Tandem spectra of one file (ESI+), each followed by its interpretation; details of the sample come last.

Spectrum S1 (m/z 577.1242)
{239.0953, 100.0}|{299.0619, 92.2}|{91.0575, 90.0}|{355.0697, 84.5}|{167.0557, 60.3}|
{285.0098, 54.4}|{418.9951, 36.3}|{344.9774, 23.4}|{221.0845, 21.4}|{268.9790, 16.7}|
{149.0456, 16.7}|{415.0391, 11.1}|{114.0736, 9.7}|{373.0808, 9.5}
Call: Likely siloxane background ion. (p = 0.95). Observed at 440 s.

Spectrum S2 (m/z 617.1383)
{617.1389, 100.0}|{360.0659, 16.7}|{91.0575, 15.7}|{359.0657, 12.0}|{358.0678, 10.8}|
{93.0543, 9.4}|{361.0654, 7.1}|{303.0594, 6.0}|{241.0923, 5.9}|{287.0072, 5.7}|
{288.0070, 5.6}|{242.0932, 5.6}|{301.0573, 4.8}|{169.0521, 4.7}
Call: Low-mass fragments fit 93.0543 C3H9O3+. Observed at 441 s.

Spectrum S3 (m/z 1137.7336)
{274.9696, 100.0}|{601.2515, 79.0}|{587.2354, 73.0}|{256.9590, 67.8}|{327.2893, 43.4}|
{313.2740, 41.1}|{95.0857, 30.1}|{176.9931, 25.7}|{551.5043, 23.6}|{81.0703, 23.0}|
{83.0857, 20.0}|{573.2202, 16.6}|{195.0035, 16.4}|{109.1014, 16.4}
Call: Low-mass fragments fit 109.1014 C8H13+, 95.0857 C7H11+, 83.0857 C6H11+, 81.0703 C6H9+. Observed at 462 s.

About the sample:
Source: Bacillus subtilis
Acquired on: Q Exactive
Run details: strain: ALBA01; treatment: pre-ST (never exposed to fungus)
Dataset: Bacillus-Fungus interaction IV
Keywords: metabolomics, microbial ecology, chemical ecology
